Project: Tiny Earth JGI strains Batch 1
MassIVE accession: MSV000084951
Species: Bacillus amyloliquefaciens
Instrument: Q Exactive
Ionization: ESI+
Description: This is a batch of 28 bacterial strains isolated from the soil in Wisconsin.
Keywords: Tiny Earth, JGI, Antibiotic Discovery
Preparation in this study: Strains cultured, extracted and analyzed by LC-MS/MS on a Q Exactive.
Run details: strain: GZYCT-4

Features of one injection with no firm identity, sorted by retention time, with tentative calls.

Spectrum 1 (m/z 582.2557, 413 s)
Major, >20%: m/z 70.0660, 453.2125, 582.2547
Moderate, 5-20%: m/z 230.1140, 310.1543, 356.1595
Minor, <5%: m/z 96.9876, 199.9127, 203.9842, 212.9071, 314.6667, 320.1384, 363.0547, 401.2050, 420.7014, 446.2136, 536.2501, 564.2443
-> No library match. No formula scored well. Neutral losses: CH2O2 to 536.2501, C5H7NO3 to 453.2125.

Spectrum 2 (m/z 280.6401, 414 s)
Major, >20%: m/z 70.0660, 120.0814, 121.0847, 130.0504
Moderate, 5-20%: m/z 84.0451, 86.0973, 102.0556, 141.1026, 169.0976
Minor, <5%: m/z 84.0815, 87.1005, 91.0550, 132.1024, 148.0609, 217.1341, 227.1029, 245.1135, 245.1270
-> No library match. No formula scored well.

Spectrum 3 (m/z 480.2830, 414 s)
Major, >20%: m/z 70.0660 [C4H8N+], 155.0819 [C7H11N2O2+], 183.1498 [C10H19N2O+], 252.1349 [C12H18N3O3+], 337.2242 [C17H29N4O3+ (C6H9NO3 lost)], 365.2192 [C18H29N4O4+ (C5H9NO2 lost)], 480.2853 [precursor]
Moderate, 5-20%: m/z 86.0972 [C5H12N+], 116.0713 [C5H10NO2+], 127.0872 [C6H11N2O+], 211.1447 [C11H19N2O2+], 240.1712 [C12H22N3O2+]
Minor, <5%: m/z 72.0817 [C4H10N+], 84.0814 [C5H10N+], 122.9024, 229.9925, 234.2626, 268.1661 [C13H22N3O3+]
-> Tentatively CCC(C)C(NC(=O)C1CCCN1C(=O)CNC(=O)C1CCCN1)C(=O)N1CCCC1C(=O)O or a related isomer (C23H37N5O6, [M+H]+). Class: Polypeptides.
Chance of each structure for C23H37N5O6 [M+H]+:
CCC(C)C(NC(=O)C1CCCN1C(=O)CNC(=O)C1CCCN1)C(=O)N1CCCC1C(=O)O 0.57
CC(C)CC(NC(=O)C1CCCN1C(=O)CNC(=O)C1CCCN1)C(=O)N1CCCC1C(=O)O (in silico) 0.03
other 0.40

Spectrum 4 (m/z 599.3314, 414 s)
Major, >20%: m/z 70.0660 [C4H8N+], 599.3322 [precursor]
Moderate, 5-20%: m/z 141.1027 [C7H13N2O+], 153.1026 [C8H13N2O+], 180.0774 [C8H10N3O2+], 181.0976 [C9H13N2O2+], 183.1249 [C8H15N4O+], 223.1198 [C10H15N4O2+], 439.2467 [C23H31N6O3+ (C6H12N2O3 lost)]
Minor, <5%: m/z 96.0815 [C6H10N+], 112.0874 [C5H10N3+], 116.0711 [C5H10NO2+], 151.9742, 217.1344 [C13H17N2O+], 217.8293, 384.9405, 387.1879 [C14H25N7O6+•], 568.2557
-> Ion C29H43N8O6+, likely [M+H]+ of C29H42N8O6; structure open. A better scan would help confirm this.

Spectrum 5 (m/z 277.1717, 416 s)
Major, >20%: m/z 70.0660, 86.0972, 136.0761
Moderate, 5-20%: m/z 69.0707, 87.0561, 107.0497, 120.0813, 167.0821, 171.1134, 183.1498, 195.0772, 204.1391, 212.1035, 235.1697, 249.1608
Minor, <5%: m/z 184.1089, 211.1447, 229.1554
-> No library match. No formula scored well. Small ions: 171.1134 C8H15N2O2+, 120.0813 C8H10N+, 87.0561 C3H7N2O+, 86.0972 C5H12N+.

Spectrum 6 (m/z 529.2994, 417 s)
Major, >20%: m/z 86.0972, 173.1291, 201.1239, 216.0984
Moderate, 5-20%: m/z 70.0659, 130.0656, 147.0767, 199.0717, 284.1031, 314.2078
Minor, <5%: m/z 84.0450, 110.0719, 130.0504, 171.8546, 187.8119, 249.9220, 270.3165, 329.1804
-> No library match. Formula candidates: C23H41N6O8+ 0.13. Small ions: 173.1291 C8H17N2O2+, 147.0767 C5H11N2O3+, 130.0656 C9H8N+, 86.0972 C5H12N+, 70.0659 C4H8N+.

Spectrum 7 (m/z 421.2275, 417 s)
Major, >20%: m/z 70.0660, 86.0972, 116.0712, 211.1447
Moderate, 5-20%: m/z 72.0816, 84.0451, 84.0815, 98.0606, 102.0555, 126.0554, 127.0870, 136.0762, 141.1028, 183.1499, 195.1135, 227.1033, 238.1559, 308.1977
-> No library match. No formula scored well. Small ions: 141.1028 C7H13N2O+, 136.0762 C8H10NO+, 127.0870 C6H11N2O+, 126.0554 C6H8NO2+, 116.0712 C5H10NO2+, 102.0555 C4H8NO2+, 98.0606 C5H8NO+, 86.0972 C5H12N+, 84.0815 C5H10N+, 84.0451 C4H6NO+.

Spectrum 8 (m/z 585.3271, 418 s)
Major, >20%: m/z 70.0660 [C4H8N+], 169.1340 [C9H17N2O+], 197.1290 [C10H17N2O2+], 212.1033 [C9H14N3O3+], 240.0982 [C10H14N3O4+], 328.2239 [C16H30N3O4+]
Moderate, 5-20%: m/z 72.0816 [C4H10N+], 84.0452 [C4H6NO+], 129.0665 [C5H9N2O2+], 167.0822 [C8H11N2O2+], 195.0766 [C9H11N2O3+], 230.1143 [C9H16N3O4+], 231.1710 [C11H23N2O3+], 241.0820 [C10H13N2O5+], 258.1094 [C10H16N3O5+], 338.1356 [C15H20N3O6+], 567.3145 [C26H43N6O8+ (H2O lost)]
Minor, <5%: m/z 213.0878 [C9H13N2O4+]
-> Tentatively CC(C)CC(NC(=O)C(NC(=O)C1CCCN1C(=O)C(CCC(=O)O)NC(=O)C(N)CCC(N)=O)C(C)C)C(=O)O or a related isomer (C26H44N6O9, [M+H]+). Class: Carboxylic acids and derivatives.
Chance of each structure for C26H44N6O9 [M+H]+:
CC(C)CC(NC(=O)C(NC(=O)C1CCCN1C(=O)C(CCC(=O)O)NC(=O)C(N)CCC(N)=O)C(C)C)C(=O)O 0.34
other 0.66

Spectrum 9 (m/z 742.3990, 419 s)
Major, >20%: m/z 70.0660 [C4H8N+], 155.0817 [C7H11N2O2+], 284.1250 [C12H18N3O5+], 383.1934, 397.2087, 496.2779, 742.4013 [precursor]
Moderate, 5-20%: m/z 72.0816 [C4H10N+], 86.0973 [C5H12N+], 169.1339 [C9H17N2O+], 183.1494 [C10H19N2O+], 197.1293 [C10H17N2O2+], 254.1507 [C12H20N3O3+], 355.1987, 369.2143, 468.2820, 567.3527 [C27H47N6O7+ (C6H9NO5 lost)], 595.3477
-> Tentatively CCC(C)C(NC(=O)C(CCC(=O)O)NC(=O)CNC(=O)C1CCCN1C(=O)C(N)C(C)C)C(=O)NC(C(=O)NC(CCC(=O)O)C(=O)O)C(C)C or a related isomer (C33H55N7O12, [M+H]+).
Chance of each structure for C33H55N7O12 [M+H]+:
CCC(C)C(NC(=O)C(CCC(=O)O)NC(=O)CNC(=O)C1CCCN1C(=O)C(N)C(C)C)C(=O)NC(C(=O)NC(CCC(=O)O)C(=O)O)C(C)C 0.34
other 0.66

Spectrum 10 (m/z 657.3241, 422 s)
Major, >20%: m/z 70.0660 [C4H8N+], 556.2775, 595.3228 [C29H44N6NaO6+ (CH2O3 lost)], 657.3231 [precursor]
Moderate, 5-20%: m/z 459.2229
Minor, <5%: m/z 72.0815 [C4H10N+], 86.0970 [C5H12N+], 98.0607 [C5H8NO+], 133.8403, 249.9329, 336.1552, 336.2101, 544.2821, 597.2473, 611.9557, 628.3892, 629.6270, 646.8748
-> Ion C30H46N6NaO9+, likely [M+Na]+ of C30H46N6O9; structure open. Class: Polypeptides. A better scan would help confirm this.

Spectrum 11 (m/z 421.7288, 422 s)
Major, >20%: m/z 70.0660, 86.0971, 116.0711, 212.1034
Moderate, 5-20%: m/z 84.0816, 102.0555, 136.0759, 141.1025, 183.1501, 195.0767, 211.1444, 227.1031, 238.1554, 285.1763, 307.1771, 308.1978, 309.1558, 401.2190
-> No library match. No formula scored well. Small ions: 141.1025 C7H13N2O+, 136.0759 C8H10NO+, 116.0711 C5H10NO2+, 102.0555 C4H8NO2+, 86.0971 C5H12N+.

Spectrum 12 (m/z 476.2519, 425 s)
Major, >20%: m/z 70.0660 [C4H8N+], 120.0812 [C8H10N+], 155.0819 [C7H11N2O2+], 169.1339 [C9H17N2O+], 377.1828 [C18H25N4O5+ (C5H9NO lost)], 476.2519 [precursor]
Moderate, 5-20%: m/z 72.0816 [C4H10N+], 89.0604, 133.0862, 177.1028 [C10H13N2O+], 197.1289 [C10H17N2O2+], 205.0977 [C11H13N2O2+], 217.1190 [C9H17N2O4+], 223.1083 [C11H15N2O3+], 230.1583, 280.1290, 302.1505 [C16H20N3O3+ (C7H14N2O3 lost)], 373.2245 [C20H29N4O3+ (C3H5NO3 lost)]
-> Tentatively CC(C)C(N)C(=O)N1CCCC1C(=O)NCC(=O)NC(Cc1ccccc1)C(=O)NCC(=O)O or a related isomer (C23H33N5O6, [M+H]+). Class: Polypeptides.
Chance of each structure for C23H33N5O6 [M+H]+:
CC(C)C(N)C(=O)N1CCCC1C(=O)NCC(=O)NC(Cc1ccccc1)C(=O)NCC(=O)O 0.67
other 0.33

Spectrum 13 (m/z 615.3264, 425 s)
Major, >20%: m/z 70.0661 [C4H8N+], 437.2299 [C22H33N2O7+ (C7H10N6 lost)], 615.3264 [precursor]
Moderate, 5-20%: m/z 112.0763 [C6H10NO+], 151.0869 [C8H11N2O+], 155.0817 [C7H11N2O2+], 193.1090 [C9H13N4O+], 217.1340 [C13H17N2O+], 221.1037, 597.3156 [C29H41N8O6+ (H2O lost)]
Minor, <5%: m/z 112.0874 [C5H10N3+], 120.0814 [C8H10N+], 167.8327, 199.1197 [C8H15N4O2+], 245.1290 [C14H17N2O2+], 422.0426, 425.3769, 519.1790
-> Ion C29H43N8O7+, likely [M+H]+ of C29H42N8O7; structure open. A better scan would help confirm this.

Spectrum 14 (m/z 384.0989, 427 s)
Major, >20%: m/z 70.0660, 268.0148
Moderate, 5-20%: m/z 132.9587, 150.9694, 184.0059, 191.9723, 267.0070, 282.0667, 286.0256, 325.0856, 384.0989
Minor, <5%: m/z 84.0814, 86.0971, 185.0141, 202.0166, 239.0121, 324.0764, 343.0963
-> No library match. No formula scored well.

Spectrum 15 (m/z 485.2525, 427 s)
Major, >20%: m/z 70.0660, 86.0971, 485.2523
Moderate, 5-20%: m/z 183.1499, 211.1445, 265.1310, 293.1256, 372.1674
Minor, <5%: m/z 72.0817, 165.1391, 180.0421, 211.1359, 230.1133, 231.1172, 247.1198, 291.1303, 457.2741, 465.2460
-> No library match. No formula scored well. Small ions: 165.1391 C10H17N2+, 86.0971 C5H12N+.
